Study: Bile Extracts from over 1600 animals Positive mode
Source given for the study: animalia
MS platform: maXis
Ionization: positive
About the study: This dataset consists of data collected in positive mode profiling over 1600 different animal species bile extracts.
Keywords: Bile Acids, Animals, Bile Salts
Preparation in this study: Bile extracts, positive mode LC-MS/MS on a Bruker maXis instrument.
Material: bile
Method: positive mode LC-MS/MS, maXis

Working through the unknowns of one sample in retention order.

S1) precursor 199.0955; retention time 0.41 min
110.0408 (5), 111.0715 (11), 136.0658 (4), 139.0783 (11), 153.0907 (100, C9H13O2+), 154.0908 (9), 165.0867 (4), 179.0253 (5), 197.0701 (5), 199.0929 (8)
Call: Best ion formula, uncertain: C10H15O4+. Estimated probability 0.75.
Ranked candidates for C10H14O4 [M+H]+: 4-formyloxybicyclo[2.2.2]octane-1-carboxylic acid, O=COC12CCC(C(=O)O)(CC1)CC2 (0.05); 4-butyl-4-prop-2-ynoxy-1,3-dioxolan-2-one, C#CCOC1(CCCC)COC(=O)O1 (0.05); other (0.90)

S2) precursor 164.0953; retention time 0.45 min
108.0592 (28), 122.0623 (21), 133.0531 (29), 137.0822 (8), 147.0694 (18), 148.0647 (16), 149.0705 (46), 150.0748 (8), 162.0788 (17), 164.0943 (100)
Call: Losses from the precursor: NH3 to 147.0694, CH5N to 133.0531. No confident formula. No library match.

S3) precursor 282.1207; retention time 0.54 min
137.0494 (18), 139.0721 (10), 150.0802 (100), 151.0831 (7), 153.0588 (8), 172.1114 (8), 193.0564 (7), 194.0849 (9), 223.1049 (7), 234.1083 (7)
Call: Ion formula C11H16N5O4+; adduct and structure open. This scan alone may not settle the call.

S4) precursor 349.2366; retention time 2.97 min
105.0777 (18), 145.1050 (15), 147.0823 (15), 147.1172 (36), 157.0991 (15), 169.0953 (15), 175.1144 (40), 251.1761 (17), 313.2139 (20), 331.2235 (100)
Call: Ion formula C21H33O4+; adduct and structure open. Much of the strong signal is not assigned to this ion.

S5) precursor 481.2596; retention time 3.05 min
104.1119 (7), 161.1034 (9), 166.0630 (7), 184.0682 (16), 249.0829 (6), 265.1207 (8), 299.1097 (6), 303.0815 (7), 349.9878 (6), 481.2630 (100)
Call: Best ion formula, uncertain: C20H42NaO11+. Another ion of the same compound would help confirm this.

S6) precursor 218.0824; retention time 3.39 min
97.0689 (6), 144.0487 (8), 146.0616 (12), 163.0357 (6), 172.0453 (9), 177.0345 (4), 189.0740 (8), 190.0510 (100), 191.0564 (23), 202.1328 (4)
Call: Losses from the precursor: C2H4 to 190.0510. Tentative formulas, best first: C12H12NO3+ (45% of fragment height). Top candidate: [M+H]+ of C12H11NO3. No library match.

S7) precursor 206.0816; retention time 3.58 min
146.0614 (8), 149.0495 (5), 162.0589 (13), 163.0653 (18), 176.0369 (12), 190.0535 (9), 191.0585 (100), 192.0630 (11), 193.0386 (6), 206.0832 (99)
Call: Tentative formulas, best first: C11H12NO3+ (30% of fragment height). Top candidate: [M+H]+ of C11H11NO3. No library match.

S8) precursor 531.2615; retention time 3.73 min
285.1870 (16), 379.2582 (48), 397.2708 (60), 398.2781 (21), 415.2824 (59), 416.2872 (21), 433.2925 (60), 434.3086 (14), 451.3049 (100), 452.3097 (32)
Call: Best ion formula, uncertain: C26H43O9S+. Another ion of the same compound would help confirm this. Much of the strong signal is not assigned to this ion.

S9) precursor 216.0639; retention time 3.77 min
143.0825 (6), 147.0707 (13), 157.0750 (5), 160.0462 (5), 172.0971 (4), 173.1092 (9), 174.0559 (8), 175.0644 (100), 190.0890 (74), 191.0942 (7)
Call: Ion formula C10H11NNaO3+; adduct and structure open. Another ion of the same compound would help confirm this.

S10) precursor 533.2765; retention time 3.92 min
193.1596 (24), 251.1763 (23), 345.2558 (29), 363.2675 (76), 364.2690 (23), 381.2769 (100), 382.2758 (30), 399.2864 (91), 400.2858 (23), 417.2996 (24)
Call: Ion formula C26H45O9S+; adduct and structure open.

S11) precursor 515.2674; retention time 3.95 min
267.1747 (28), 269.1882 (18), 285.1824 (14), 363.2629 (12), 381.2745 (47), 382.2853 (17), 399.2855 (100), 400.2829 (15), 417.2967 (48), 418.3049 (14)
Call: Best ion formula, uncertain: C26H43O8S+. Much of the strong signal is not assigned to this ion.

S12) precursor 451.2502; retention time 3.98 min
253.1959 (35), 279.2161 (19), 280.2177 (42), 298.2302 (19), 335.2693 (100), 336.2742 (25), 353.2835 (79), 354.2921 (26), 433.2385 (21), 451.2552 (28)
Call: Losses from the precursor: H2O to 433.2385. No confident formula. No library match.

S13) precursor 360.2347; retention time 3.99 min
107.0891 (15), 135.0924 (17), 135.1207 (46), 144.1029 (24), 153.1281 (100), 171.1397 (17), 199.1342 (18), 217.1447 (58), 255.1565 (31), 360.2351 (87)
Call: By mass alone: 144.1029 C7H14NO2+. No confident formula. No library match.

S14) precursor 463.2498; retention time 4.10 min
145.1029 (32, C8H17S+), 157.1031 (23, C9H17S+), 159.1194 (36, C9H19S+), 213.1630 (26, C16H21+), 251.1807 (100), 252.1850 (25), 253.1947 (66, C19H25+), 281.2251 (36, C21H29+), 367.2971 (86, C26H39O+), 385.3102 (54)
Call: Best ion formula, uncertain: C26H39O5S+. May be an in-source fragment. Estimated probability 0.62.

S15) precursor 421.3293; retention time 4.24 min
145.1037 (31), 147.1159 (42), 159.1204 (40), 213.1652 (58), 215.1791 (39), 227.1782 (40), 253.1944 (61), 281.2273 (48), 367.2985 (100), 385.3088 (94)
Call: Ion formula C26H45O4+; adduct and structure open.

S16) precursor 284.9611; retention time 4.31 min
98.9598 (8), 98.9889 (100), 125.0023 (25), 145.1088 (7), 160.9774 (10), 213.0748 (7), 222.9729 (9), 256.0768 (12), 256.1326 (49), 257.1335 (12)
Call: Ion formula C6H13Cl3O4P+; adduct and structure open. Much of the strong signal is not assigned to this ion.

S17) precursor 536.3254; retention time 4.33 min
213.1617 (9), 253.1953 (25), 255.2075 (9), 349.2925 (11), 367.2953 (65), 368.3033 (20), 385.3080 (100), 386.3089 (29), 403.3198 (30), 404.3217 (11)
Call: Ion formula C26H50NO8S+; adduct and structure open.

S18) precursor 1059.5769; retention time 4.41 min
385.3081 (77), 403.3204 (75), 421.3263 (43, C24H46NaO4+), 439.3370 (38), 443.3131 (52), 536.3234 (31), 537.3274 (31), 541.2769 (100), 542.2859 (40), 979.6222 (36, C52H92NaO13S+)
Call: Ion formula C52H92NaO16S2+; adduct and structure open. Likely class: Steroids and steroid derivatives. Another ion of the same compound would help confirm this. Estimated probability 0.92.

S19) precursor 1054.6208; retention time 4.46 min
367.2979 (41, C26H39O+), 385.3077 (93, C26H41O2+), 403.3199 (100), 404.3220 (36), 421.3318 (44), 439.3392 (69), 443.3118 (43, C28H43O4+), 536.3224 (40), 541.2786 (34), 545.3796 (43)
Call: Likely CC(CCC(CCO)OS(=O)(=O)O)C1CCC2C3C(O)CC4CC(O)CCC4(C)C3CC(O)C12C or a close isomer (C26H46O8S, [2M+NH4]+). Likely class: Steroids and steroid derivatives. Another ion of the same compound would help confirm this. Estimated probability 0.85.

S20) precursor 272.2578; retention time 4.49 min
100.0795 (53), 107.0919 (8), 121.1052 (10), 145.1000 (13), 149.0929 (13), 183.1746 (10, C12H23O+), 254.2489 (100, C16H32NO+), 255.2417 (19), 270.2419 (11), 272.2565 (87, C16H34NO2+ (precursor))
Call: Ion C16H34NO2+, likely [M+H]+ of C16H33NO2; structure open. Estimated probability 0.75.

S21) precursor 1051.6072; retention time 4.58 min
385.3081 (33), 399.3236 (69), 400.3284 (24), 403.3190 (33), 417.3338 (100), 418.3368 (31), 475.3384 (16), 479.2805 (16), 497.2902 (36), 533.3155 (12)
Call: Best ion formula, uncertain: C52H92N4NaO12S2+. Likely class: Steroids and steroid derivatives. Another ion of the same compound would help confirm this. Estimated probability 0.75.

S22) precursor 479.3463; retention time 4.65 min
123.0584 (15), 153.1051 (26), 159.1171 (16, C12H15+), 169.1010 (15, C13H13+), 213.1641 (17, C16H21+), 253.1950 (13, C19H25+), 399.3236 (34), 407.3027 (100, C27H39N2O+), 408.3048 (31), 425.3133 (53, C27H41N2O2+)
Call: Best ion formula, uncertain: C27H47N2O5+. Another ion of the same compound would help confirm this. Estimated probability 0.65.

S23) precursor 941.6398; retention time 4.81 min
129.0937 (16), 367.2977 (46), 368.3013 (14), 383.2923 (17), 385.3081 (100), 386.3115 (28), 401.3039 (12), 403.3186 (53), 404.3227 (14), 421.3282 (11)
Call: Best ion formula, uncertain: C54H89N2O11+. Another ion of the same compound would help confirm this. Estimated probability 0.54.

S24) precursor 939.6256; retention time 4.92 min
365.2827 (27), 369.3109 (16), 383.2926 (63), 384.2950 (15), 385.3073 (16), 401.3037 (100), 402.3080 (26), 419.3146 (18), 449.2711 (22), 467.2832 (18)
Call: Best ion formula, uncertain: C52H88N2NaO11+. Another ion of the same compound would help confirm this. Estimated probability 0.74.

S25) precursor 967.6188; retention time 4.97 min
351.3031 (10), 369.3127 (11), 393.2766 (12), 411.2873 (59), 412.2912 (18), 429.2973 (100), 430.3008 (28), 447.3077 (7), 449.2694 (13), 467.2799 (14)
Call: Best ion formula, uncertain: C53H88N2NaO12+. Another ion of the same compound would help confirm this. Estimated probability 0.75.

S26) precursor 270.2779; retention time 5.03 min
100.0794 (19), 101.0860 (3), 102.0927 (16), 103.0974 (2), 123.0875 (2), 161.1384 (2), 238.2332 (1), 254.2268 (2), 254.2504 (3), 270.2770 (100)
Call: By mass alone: 102.0927 C5H12NO+. No confident formula. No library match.

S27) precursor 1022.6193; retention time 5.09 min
351.3018 (58, C26H39+), 369.3127 (92, C26H41O+), 385.3068 (39, C26H41O2+), 387.3253 (64), 403.3192 (39, C26H43O3+), 422.3592 (41, C26H48NO3+), 427.3167 (100, C28H43O3+), 445.3277 (37, C28H45O4+), 467.2802 (62), 520.3345 (37)
Call: Ion C52H96NO14S2+, likely [2M+NH4]+ of C26H46O7S; structure open. Another ion of the same compound would help confirm this. Estimated probability 0.81.

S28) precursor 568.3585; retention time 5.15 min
104.1103 (15), 125.0022 (4), 145.0961 (3), 184.0734 (100, C5H15NO4P+), 185.0797 (3), 256.1888 (3), 256.2605 (23), 257.2654 (6), 536.3275 (4), 550.3551 (3)
Call: Best ion formula, uncertain: C27H55NO9P+. Likely class: Glycerophospholipids. Estimated probability 0.53.

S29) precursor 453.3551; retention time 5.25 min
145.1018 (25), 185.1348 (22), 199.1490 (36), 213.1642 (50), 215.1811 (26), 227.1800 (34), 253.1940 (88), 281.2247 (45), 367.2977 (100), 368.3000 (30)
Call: Best ion formula, uncertain: C27H49O5+. Another ion of the same compound would help confirm this.

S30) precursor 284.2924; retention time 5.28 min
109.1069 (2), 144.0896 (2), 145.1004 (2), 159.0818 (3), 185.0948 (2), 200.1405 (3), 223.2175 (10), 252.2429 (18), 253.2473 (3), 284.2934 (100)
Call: Best ion formula, uncertain: C18H38NO+. This scan alone may not settle the call.

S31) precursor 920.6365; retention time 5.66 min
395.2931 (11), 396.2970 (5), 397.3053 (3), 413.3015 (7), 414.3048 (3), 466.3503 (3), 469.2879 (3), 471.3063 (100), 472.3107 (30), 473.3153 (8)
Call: Best ion formula, uncertain: C54H88NaO10+. The selected precursor is its M+1 isotope peak. Estimated probability 0.77.

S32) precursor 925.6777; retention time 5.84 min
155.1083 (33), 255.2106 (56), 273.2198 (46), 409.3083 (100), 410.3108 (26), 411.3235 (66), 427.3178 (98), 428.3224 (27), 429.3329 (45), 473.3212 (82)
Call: No confident formula. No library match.

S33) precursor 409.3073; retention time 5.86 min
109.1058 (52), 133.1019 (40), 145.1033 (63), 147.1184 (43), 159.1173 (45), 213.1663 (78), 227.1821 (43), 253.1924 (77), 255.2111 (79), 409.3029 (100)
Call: By mass alone: 159.1173 C12H15+, 133.1019 C10H13+. No confident formula. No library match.

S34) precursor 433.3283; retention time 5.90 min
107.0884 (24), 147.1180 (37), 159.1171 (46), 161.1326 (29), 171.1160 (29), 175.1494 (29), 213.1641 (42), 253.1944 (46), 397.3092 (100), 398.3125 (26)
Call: Ion formula C27H45O4+; adduct and structure open.
